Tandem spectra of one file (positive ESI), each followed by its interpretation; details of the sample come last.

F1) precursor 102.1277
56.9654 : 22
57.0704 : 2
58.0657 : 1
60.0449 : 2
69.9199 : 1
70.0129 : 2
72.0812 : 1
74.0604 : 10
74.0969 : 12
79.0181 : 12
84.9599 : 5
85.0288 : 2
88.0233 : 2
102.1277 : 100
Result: Tentative composition C6H16N+. Observed at 7.6 min.

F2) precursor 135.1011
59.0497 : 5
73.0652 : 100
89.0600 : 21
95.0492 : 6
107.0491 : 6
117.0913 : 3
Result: [M+H]+ of C6H14O3, probably 2-(2-Ethoxyethoxy)ethanol, CCOCCOCCO. Likely class: Organooxygen compounds. Observed at 7.5 min.
Peak formulas, by exact mass: 89.0600 C4H9O2+ (C2H6O lost); 73.0652 C4H9O+ from *CCOCC; 59.0497 C3H7O+ (C3H8O2 lost)
Candidates for C6H14O3 [M+H]+, with the chance of each: 2-(2-Ethoxyethoxy)ethanol, CCOCCOCCO: 80%; not listed: 20%

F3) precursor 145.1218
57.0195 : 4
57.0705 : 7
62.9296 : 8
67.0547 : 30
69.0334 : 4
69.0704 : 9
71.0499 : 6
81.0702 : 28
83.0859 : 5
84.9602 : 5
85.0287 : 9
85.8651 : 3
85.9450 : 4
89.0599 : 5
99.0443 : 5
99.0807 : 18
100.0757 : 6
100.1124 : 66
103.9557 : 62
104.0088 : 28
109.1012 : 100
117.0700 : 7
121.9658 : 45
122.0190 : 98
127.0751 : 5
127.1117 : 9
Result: Likely formula C8H16O2 ([M+H]+, ion C8H17O2+). Much of the strong signal is not assigned to this ion. Observed at 7.5 min.

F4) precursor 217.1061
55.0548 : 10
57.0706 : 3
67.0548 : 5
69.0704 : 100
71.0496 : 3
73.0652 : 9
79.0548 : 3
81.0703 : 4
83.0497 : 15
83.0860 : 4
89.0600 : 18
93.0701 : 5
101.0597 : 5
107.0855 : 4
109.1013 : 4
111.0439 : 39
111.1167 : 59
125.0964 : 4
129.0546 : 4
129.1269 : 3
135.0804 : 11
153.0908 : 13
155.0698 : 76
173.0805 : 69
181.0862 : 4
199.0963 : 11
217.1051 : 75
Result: Mass differences fit H2O to 199.0963, CH2O2 + H2O to 153.0908. Tentative formulas, best first: C10H17O5+ (100% of fragment height); C9H14N4NaO+ (64% of fragment height). If C10H17O5+: peaks explained: 199.0963 C10H15O4+, 181.0862 C10H13O3+, 173.0805 C8H13O4+, 155.0698 C8H11O3+, 153.0908 C9H13O2+, 135.0804 C9H11O+, 129.0546 C6H9O3+, 111.1167 C8H15+, 111.0439 C6H7O2+, 101.0597 C5H9O2+, 93.0701 C7H9+, 89.0600 C4H9O2+, 83.0497 C5H7O+, 81.0703 C6H9+, 73.0652 C4H9O+, 69.0704 C5H9+, 67.0548 C5H7+, 55.0548 C4H7+. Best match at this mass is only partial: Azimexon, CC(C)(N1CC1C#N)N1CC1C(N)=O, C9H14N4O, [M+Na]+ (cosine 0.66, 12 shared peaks). Observed at 7.6 min.

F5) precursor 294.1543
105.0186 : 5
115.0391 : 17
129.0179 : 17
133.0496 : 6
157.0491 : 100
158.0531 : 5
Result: [M+NH4]+ of C12H20O7, probably Triethyl citrate, CCOC(=O)CC(O)(CC(=O)OCC)C(=O)OCC. Likely class: Carboxylic acids and derivatives. Observed at 7.4 min.
Peak formulas, by exact mass: 157.0491 C7H9O4+; 133.0496 C5H9O4+; 129.0179 C5H5O4+; 115.0391 C5H7O3+; 105.0186 C3H5O4+
Candidates for C12H20O7 [M+NH4]+, with the chance of each: Triethyl citrate, CCOC(=O)CC(O)(CC(=O)OCC)C(=O)OCC: 88%; not listed: 12%

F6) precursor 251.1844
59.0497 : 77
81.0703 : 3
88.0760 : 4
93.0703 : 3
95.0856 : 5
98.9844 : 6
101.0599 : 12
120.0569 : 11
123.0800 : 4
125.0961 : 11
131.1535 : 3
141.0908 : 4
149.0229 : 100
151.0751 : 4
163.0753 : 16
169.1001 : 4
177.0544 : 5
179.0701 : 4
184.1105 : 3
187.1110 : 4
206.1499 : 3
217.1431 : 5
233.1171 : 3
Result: Tentative composition C12H27O5+. This scan alone may not settle the call. Much of the strong signal is not assigned to this ion. Observed at 7.6 min.

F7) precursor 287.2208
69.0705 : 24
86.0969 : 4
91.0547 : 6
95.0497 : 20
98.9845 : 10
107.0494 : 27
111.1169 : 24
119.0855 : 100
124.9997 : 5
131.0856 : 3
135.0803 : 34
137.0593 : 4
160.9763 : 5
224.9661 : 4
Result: [M+H]+ of C16H30O4, probably 2,2,4-Trimethyl-1,3-pentadienol diisobutyrate, CC(C)C(=O)OCC(C)(C)C(OC(=O)C(C)C)C(C)C. Observed at 7.4 min.
Peak formulas, by exact mass: 135.0803 C9H11O+; 119.0855 C9H11+; 111.1169 C8H15+; 107.0494 C7H7O+; 95.0497 C6H7O+; 91.0547 C7H7+; 69.0705 C5H9+
Candidates for C16H30O4 [M+H]+, with the chance of each: 2,2,4-Trimethyl-1,3-pentadienol diisobutyrate, CC(C)C(=O)OCC(C)(C)C(OC(=O)C(C)C)C(C)C: 80%; not listed: 20%

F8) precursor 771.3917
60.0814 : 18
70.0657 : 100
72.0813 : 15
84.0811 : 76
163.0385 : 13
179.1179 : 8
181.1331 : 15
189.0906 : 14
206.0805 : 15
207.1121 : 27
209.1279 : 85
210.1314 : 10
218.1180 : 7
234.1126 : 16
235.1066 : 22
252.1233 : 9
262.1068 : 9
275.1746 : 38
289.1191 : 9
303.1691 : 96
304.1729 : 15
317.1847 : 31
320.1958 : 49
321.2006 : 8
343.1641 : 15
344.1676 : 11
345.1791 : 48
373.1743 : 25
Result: By mass alone: 84.0811 C5H10N+, 72.0813 C4H10N+, 70.0657 C4H8N+, 60.0814 C3H10N+. Often a marker: 84.0811 (lysine or pipecolate immonium), 70.0657 (proline immonium); isomers are possible. Formula: undetermined. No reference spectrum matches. Observed at 7.5 min.

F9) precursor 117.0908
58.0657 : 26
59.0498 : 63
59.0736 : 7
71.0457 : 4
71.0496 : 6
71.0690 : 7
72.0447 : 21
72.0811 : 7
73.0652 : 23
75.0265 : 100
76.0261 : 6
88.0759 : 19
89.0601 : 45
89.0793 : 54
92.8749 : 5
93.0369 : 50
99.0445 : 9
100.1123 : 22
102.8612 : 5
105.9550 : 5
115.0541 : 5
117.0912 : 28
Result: Ion formula C6H13O2+; adduct and structure open. Much of the strong signal is not assigned to this ion. Observed at 7.6 min.

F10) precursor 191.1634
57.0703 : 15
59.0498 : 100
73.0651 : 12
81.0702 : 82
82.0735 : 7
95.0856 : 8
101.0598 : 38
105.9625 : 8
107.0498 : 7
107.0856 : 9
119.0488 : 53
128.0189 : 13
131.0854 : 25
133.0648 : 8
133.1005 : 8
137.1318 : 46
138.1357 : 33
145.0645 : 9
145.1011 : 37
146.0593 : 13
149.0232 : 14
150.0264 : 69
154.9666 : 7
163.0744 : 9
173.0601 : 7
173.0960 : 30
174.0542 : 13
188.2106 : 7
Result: Likely formula C10H22O3 ([M+H]+, ion C10H23O3+). Observed at 7.6 min.

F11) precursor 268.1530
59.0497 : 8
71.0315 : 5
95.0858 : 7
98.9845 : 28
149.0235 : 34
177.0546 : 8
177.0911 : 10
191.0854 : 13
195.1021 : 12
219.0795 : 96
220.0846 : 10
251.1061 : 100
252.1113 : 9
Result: Tentative composition C14H22NO4+. This ion alone may not settle the call. Much of the strong signal is not assigned to this ion. Observed at 7.4 min.

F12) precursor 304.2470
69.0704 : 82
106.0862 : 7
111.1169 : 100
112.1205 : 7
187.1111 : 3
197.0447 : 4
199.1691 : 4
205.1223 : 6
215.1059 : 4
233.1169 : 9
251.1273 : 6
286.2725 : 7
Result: [M+NH4]+ of C16H30O4, probably 2,2,4-Trimethyl-1,3-pentadienol diisobutyrate, CC(C)C(=O)OCC(C)(C)C(OC(=O)C(C)C)C(C)C. Likely class: Carboxylic acids and derivatives. Observed at 7.6 min.
Peak formulas, by exact mass: 111.1169 C8H15+; 69.0704 C5H9+
Candidates for C16H30O4 [M+NH4]+, with the chance of each: 2,2,4-Trimethyl-1,3-pentadienol diisobutyrate, CC(C)C(=O)OCC(C)(C)C(OC(=O)C(C)C)C(C)C: 72%; not listed: 28%

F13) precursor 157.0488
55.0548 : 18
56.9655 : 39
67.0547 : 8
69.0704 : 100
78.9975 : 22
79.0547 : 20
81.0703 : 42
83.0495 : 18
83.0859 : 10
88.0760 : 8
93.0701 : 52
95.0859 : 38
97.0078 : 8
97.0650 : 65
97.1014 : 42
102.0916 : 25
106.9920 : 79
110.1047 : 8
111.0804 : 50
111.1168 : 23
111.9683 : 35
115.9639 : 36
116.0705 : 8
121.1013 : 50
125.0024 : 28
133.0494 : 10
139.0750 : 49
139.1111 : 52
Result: Ion formula C7H9O4+; adduct and structure open. This scan alone may not settle the call. Much of the strong signal is not assigned to this ion. Observed at 7.5 min.

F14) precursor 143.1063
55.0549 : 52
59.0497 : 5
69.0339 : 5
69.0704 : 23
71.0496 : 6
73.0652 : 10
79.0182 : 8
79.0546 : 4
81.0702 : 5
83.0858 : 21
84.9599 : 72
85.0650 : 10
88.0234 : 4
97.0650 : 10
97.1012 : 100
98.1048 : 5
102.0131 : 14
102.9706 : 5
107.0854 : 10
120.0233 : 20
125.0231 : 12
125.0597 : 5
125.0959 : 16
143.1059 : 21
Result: Likely formula C8H14O2 ([M+H]+, ion C8H15O2+). Observed at 7.5 min.
Peak formulas, by exact mass: 143.1059 precursor; 125.0959 C8H13O+ (H2O lost); 107.0854 C8H11+ (2 H2O lost); 97.1012 C7H13+ (CH2O2 lost); 97.0650 C6H9O+ (C2H6O lost); 85.0650 C5H9O+ (C3H6O lost); 83.0858 C6H11+ (C2H4O2 lost); 81.0702 C6H9+ (C2H6O2 lost); 73.0652 C4H9O+ (C4H6O lost); 71.0496 C4H7O+ (C4H8O lost); 69.0704 C5H9+ (C3H6O2 lost); 69.0339 C4H5O+ (C4H10O lost); 59.0497 C3H7O+ (C5H8O lost); 55.0549 C4H7+ (C4H8O2 lost)

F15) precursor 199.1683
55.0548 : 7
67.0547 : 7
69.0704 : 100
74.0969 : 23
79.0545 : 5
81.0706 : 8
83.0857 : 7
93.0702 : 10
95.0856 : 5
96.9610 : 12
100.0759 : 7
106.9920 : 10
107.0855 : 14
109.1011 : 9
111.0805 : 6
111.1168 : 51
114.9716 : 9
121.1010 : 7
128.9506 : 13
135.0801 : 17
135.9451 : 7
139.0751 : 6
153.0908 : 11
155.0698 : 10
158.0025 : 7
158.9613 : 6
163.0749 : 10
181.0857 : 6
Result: Likely formula C12H22O2 ([M+H]+, ion C12H23O2+). This scan alone may not settle the call. Observed at 7.5 min.
Peak formulas, by exact mass: 121.1010 C9H13+ (C3H10O2 lost); 111.1168 C8H15+ (C4H8O2 lost); 111.0805 C7H11O+ (C5H12O lost); 109.1011 C8H13+ (C4H10O2 lost); 107.0855 C8H11+ (C4H12O2 lost); 95.0856 C7H11+; 93.0702 C7H9+; 83.0857 C6H11+; 81.0706 C6H9+; 79.0545 C6H7+; 69.0704 C5H9+; 67.0547 C5H7+; 55.0548 C4H7+

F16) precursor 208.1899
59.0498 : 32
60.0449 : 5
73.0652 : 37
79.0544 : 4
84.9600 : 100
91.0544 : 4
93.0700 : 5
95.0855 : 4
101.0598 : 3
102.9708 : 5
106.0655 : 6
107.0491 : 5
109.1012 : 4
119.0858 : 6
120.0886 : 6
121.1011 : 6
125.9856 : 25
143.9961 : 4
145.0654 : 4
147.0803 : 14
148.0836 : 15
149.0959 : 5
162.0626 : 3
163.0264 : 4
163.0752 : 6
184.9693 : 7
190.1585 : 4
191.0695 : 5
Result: Tentative composition C10H26NO3+. This scan alone may not settle the call. Much of the strong signal is not assigned to this ion. Observed at 7.5 min.

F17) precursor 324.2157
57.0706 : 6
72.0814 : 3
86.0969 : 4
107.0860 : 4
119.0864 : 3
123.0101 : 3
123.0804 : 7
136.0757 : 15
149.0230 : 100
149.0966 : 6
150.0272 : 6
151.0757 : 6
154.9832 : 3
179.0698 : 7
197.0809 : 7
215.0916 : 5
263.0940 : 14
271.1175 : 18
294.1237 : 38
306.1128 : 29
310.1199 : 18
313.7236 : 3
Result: Likely formula C18H26O4 ([M+NH4]+, ion C18H30NO4+). Much of the strong signal is not assigned to this ion. Observed at 7.5 min.

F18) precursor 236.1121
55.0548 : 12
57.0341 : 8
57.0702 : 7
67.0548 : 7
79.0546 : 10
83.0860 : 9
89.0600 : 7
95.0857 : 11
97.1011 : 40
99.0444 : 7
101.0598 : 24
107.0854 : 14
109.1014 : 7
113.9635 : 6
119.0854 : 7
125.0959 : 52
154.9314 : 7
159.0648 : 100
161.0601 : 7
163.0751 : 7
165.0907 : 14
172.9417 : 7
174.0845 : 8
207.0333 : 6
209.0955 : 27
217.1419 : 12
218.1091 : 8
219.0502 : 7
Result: Tentative composition C9H18NO6+. Observed at 7.5 min.
Peak formulas, by exact mass: 159.0648 C7H11O4+ (C2H7NO2 lost); 125.0959 C8H13O+; 109.1014 C8H13+; 107.0854 C8H11+; 101.0598 C5H9O2+; 99.0444 C5H7O2+; 97.1011 C7H13+; 95.0857 C7H11+; 89.0600 C4H9O2+; 83.0860 C6H11+; 79.0546 C6H7+; 67.0548 C5H7+; 57.0702 C4H9+; 57.0341 C3H5O+; 55.0548 C4H7+
Candidates for C9H14O6 [M+NH4]+, with the chance of each: triacetin, CC(=O)OCC(COC(C)=O)OC(C)=O: 30%; not listed: 70%

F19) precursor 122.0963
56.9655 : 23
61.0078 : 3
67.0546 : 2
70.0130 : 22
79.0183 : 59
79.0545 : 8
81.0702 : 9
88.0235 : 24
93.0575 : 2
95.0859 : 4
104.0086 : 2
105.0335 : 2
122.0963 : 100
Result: Ion formula C8H12N+; adduct and structure open. This scan alone may not settle the call. Much of the strong signal is not assigned to this ion. Observed at 7.5 min.

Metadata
Organisms in the study include: Bacteria, Fungi
Acquired on: Q Exactive Plus
Setting: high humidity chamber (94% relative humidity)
Material: building material coupon swab
Title: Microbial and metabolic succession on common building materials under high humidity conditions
Tags: metabolomics, built environment
